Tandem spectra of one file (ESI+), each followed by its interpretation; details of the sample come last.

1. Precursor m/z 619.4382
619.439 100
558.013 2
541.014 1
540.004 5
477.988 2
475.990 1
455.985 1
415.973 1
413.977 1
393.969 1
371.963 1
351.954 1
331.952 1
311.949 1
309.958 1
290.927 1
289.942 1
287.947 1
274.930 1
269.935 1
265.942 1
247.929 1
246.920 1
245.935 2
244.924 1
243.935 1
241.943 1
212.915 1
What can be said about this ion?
Tentative composition C31H64NaO10+. This ion alone may not settle the call. RT 387 s.

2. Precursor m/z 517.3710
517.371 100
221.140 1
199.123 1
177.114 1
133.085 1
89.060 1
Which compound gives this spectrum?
Tentative composition C26H54NaO8+. This scan alone may not settle the call. RT 384 s.

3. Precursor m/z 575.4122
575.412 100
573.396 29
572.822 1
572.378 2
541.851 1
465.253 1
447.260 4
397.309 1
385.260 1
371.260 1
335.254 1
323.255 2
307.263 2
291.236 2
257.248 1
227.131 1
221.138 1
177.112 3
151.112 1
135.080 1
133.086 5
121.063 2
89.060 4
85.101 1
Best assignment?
Tentative composition C29H60NaO9+. This ion alone may not settle the call. RT 379 s.

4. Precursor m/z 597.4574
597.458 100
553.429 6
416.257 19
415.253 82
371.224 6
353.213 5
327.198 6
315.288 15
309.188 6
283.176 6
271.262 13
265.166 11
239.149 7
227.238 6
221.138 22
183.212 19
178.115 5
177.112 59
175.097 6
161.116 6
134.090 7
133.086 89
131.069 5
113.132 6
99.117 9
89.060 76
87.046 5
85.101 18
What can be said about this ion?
Ion C31H65O10+, likely [M+H]+ of C31H64O10; structure open. Likely class: Organooxygen compounds. (p = 0.83). RT 397 s.
Candidates for C31H64O10 [M+H]+, with the chance of each: 35% CCCCCCCCCCCCCOCCOCCOCCOCCOCCOCCOCCOCCOCCO; 4% CCCCCCCCCCC(C)COCCOCCOCCOCCOCCOCCOCCOCCOCCO; 4% CC(C)CCCCCCCCCCOCCOCCOCCOCCOCCOCCOCCOCCOCCO; 3% CCCCCCCC(CCCCC)OCCOCCOCCOCCOCCOCCOCCOCCOCCO; 54% none of these
Assigned peaks: 85.101 C6H13+; 89.060 C4H9O2+; 99.117 C7H15+; 113.132 C8H17+; 133.086 C6H13O3+; 161.116 C8H17O3+; 175.097 C8H15O4+; 177.112 C8H17O4+; 221.138 C10H21O5+; 239.149 C10H23O6+; 271.262 C17H35O2+; 283.176 C12H27O7+; 315.288 C19H39O3+; 415.253 C18H39O10+; 553.429 C29H61O9+; 597.458 C31H65O10+ precursor

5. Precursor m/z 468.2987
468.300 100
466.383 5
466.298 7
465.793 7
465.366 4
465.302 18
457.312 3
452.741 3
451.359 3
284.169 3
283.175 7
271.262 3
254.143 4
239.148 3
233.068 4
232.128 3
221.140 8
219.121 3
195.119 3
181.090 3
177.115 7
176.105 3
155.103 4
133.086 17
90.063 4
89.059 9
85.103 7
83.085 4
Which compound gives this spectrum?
Small ions: 133.086 C6H13O3+, 89.059 C4H9O2+, 83.085 C6H11+. Often a marker: 133.086 (polyethylene glycol unit), 89.059 (polyethylene glycol unit); isomers are possible. RT 380 s.

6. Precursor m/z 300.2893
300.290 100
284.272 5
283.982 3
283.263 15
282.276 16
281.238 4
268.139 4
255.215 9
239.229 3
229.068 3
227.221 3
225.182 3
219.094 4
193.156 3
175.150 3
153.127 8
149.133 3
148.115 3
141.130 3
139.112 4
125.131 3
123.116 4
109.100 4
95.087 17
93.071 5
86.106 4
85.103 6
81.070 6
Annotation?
Ion formula C18H38NO2+; adduct and structure open. RT 396 s.

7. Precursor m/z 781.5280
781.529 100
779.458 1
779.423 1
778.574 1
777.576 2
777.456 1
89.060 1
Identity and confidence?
Tentative composition C38H78NaO14+. This ion alone may not settle the call. RT 381 s.

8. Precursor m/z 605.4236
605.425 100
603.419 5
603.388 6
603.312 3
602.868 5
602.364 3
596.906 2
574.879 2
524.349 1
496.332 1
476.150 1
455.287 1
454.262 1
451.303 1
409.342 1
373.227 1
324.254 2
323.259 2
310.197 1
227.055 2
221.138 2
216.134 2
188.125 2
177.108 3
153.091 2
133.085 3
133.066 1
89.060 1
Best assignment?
Tentative composition C30H62NaO10+. RT 378 s.

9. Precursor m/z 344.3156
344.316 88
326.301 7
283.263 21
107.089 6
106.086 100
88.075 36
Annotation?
[M+H]+ of C20H41NO3; probably N,N-bis(2-hydroxyethyl)hexadecanamide, CCCCCCCCCCCCCCCC(=O)N(CCO)CCO or a near isomer. Likely class: Fatty Acyls. (p = 0.78). RT 389 s.
Candidates for C20H41NO3 [M+H]+, with the chance of each: 78% N,N-bis(2-hydroxyethyl)hexadecanamide, CCCCCCCCCCCCCCCC(=O)N(CCO)CCO; 22% none of these
Assigned peaks: 88.075 C4H10NO+; 106.086 C4H12NO2+; 283.263 C18H35O2+; 344.316 C20H42NO3+ precursor

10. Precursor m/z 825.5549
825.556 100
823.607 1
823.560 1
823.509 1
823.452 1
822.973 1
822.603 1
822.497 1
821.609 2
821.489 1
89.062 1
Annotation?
Tentative composition C40H82NaO15+. This ion alone may not settle the call. RT 380 s.

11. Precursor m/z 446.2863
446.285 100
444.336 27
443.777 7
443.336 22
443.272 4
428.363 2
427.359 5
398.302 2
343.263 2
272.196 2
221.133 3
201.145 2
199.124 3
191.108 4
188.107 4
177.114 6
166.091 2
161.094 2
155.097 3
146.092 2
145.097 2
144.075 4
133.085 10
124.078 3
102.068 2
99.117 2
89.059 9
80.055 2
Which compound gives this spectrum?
Small ions: 146.092 C5H12N3O2+, 145.097 C6H13N2O2+, 99.117 C7H15+, 89.059 C4H9O2+. Often a marker: 89.059 (polyethylene glycol unit); isomers are possible. RT 380 s.

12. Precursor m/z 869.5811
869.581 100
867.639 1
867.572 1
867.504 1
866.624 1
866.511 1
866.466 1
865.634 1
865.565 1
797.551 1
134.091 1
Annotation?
Tentative composition C42H86NaO16+. This ion alone may not settle the call. RT 380 s.

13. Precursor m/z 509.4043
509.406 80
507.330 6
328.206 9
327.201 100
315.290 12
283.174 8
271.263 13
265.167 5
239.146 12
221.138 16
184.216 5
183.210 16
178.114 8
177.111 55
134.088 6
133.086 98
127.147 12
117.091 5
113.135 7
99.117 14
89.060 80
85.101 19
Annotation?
Ion C27H57O8+, likely [M+H]+ of C27H56O8; structure open. (p = 0.89). RT 393 s.
Candidates for C27H56O8 [M+H]+, with the chance of each: 27% CCCCCCCCCCCCCOCCOCCOCCOCCOCCOCCOCCO; 11% CC(C)CCCCCCCCCCOCCOCCOCCOCCOCCOCCOCCO; 62% none of these
Assigned peaks: 85.101 C6H13+; 99.117 C7H15+; 117.091 C6H13O2+; 127.147 C9H19+; 183.210 C13H27+; 271.263 C17H35O2+; 283.174 C12H27O7+; 315.290 C19H39O3+; 327.201 C14H31O8+; 509.406 C27H57O8+ precursor

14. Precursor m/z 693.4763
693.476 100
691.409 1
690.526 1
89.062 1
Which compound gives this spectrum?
Ion formula C34H70NaO12+; adduct and structure open. This ion alone may not settle the call. RT 382 s.

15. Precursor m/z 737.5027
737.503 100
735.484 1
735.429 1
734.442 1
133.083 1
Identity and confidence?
Tentative composition C36H74NaO13+. This scan alone may not settle the call. RT 381 s.

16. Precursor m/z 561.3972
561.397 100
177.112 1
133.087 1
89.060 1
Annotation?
Tentatively Octaethylene glycol monododecyl ether, CCCCCCCCCCCCOCCOCCOCCOCCOCCOCCOCCOCCO or a related isomer (C28H58O9, [M+Na]+). (p = 0.60). RT 384 s.
Candidates for C28H58O9 [M+Na]+, with the chance of each: 60% Octaethylene glycol monododecyl ether, CCCCCCCCCCCCOCCOCCOCCOCCOCCOCCOCCOCCO; 4% CCCCCCCCCCOCC(C)OCC(C)OCCOCCOCCOCCOCCOCCO; 3% CCCCCCOCCOCCOCCOCCOCCOCCOCCOCCOCCCCCC; 33% none of these
Assigned peaks: 89.060 C4H9O2+; 133.087 C6H13O3+; 177.112 C8H17O4+; 561.397 C28H58NaO9+ precursor

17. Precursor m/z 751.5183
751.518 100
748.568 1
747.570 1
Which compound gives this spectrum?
Ion formula C37H76NaO13+; adduct and structure open. This ion alone may not settle the call. RT 390 s.

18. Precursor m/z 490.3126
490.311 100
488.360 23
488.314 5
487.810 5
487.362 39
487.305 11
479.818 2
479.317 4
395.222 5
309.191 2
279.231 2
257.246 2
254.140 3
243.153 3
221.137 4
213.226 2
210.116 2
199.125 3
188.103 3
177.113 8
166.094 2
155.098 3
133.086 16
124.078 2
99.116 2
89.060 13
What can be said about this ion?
Small ions: 133.086 C6H13O3+, 89.060 C4H9O2+. Often a marker: 133.086 (polyethylene glycol unit), 89.060 (polyethylene glycol unit); isomers are possible. RT 378 s.

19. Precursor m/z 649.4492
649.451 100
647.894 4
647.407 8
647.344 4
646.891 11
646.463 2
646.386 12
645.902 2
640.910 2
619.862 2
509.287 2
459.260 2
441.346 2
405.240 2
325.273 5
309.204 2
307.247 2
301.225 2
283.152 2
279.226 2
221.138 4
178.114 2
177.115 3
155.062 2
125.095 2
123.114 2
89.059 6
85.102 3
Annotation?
Tentative composition C32H66NaO11+. This ion alone may not settle the call. RT 378 s.
